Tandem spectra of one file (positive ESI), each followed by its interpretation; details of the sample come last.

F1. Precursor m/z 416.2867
- tall, above 20% of base peak: 254.187 [C13H24N3O2+], 86.097 [C5H12N+], 95.061 [C5H7N2+], 416.289 [C19H38N5O5+ (precursor)], 112.087 [C5H10N3+], 144.102 [C7H14NO2+], 161.129 [C7H17N2O2+], 84.081 [C5H10N+]
- medium, 5-20%: 236.176 [C13H22N3O+], 129.102 [C6H13N2O+]
Annotation: C19H38N5O5+; most likely C19H37N5O5 as [M+H]+. No structure assigned. tR 5.8 min.
Possible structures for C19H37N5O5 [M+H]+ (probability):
  COC(=O)C(CCCCN)NC(=O)C(CC(C)C)NC(=O)C(C)NC(=O)C(C)N (in silico), p=0.14
  none of these, p=0.86

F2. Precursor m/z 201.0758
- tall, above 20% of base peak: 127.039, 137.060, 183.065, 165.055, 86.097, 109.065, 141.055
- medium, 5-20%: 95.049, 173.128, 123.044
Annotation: Losses from the precursor: H2O to 183.065, 2 H2O to 165.055, C2H4O2 to 141.055, CH2O2 + H2O to 137.060. Low-mass fragments fit 141.055 C7H9O3+, 127.039 C6H7O3+, 123.044 C7H7O2+, 109.065 C7H9O+, 95.049 C6H7O+. tR 6.9 min.

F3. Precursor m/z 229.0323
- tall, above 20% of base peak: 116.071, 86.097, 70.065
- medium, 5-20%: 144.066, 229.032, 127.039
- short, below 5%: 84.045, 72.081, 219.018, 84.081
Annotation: Low-mass fragments fit 127.039 C6H7O3+. tR 6.9 min.

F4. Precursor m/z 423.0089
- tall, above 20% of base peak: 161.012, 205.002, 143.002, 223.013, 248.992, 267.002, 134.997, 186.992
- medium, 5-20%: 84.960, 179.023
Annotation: Reads as metal adduct ion. tR 7.0 min.

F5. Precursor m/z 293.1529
- tall, above 20% of base peak: 180.069 [C6H14NO3S+], 88.040 [C3H6NO2+], 144.066 [C6H10NO3+], 86.097 [C5H12N+], 70.066 [C4H8N+], 229.155 [C11H21N2O3+], 84.081 [C5H10N+], 293.153 [C12H25N2O4S+ (precursor)]
- medium, 5-20%: 84.045 [C4H6NO+], 163.043 [C6H11O3S+]
Annotation: C12H25N2O4S+; most likely C12H24N2O4S as [M+H]+. No structure assigned. tR 7.3 min.

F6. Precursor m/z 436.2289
- tall, above 20% of base peak: 352.188 [C17H26N3O5+], 382.198 [C18H28N3O6+], 144.066 [C6H10NO3+], 164.107 [C10H14NO+], 230.140 [C11H20NO4+], 86.097 [C5H12N+], 70.066 [C4H8N+], 222.077 [C11H12NO4+], 84.045 [C4H6NO+], 196.134 [C11H18NO2+]
Annotation: C18H34N3O9+; most likely C18H33N3O9 as [M+H]+. No structure assigned. tR 7.3 min.

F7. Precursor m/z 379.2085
- tall, above 20% of base peak: 295.165 [C15H23N2O4+], 343.187 [C16H27N2O6+], 86.097 [C5H12N+], 164.107 [C10H14NO+], 230.139 [C11H20NO4+]
- medium, 5-20%: 70.066 [C4H8N+], 182.082 [C9H12NO3+], 212.129 [C11H18NO3+], 230.104, 325.177 [C16H25N2O5+]
Annotation: Ion formula probably C16H31N2O8+. tR 7.5 min.

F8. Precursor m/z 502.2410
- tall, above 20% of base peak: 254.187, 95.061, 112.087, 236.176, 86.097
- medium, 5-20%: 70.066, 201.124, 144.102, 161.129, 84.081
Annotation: Formula candidates: C22H36N3O10+, score 0.12. Low-mass fragments fit 161.129 C7H17N2O2+, 144.102 C7H14NO2+, 112.087 C5H10N3+, 95.061 C5H7N2+, 86.097 C5H12N+, 84.081 C5H10N+, 70.066 C4H8N+. tR 7.7 min.

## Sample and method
Sample origin: Solanum lycopersicum
MS platform: Q Exactive
Study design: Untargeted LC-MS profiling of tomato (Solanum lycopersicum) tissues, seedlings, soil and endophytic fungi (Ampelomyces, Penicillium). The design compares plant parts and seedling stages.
Sample metadata: extract: methanol-water (1:1); method: Scherzo column, positive ESI, Q Exactive; material: Locular Tissue
Study: Tomato Endophyte Positive Mode
Tags: Tomato, Endophyte
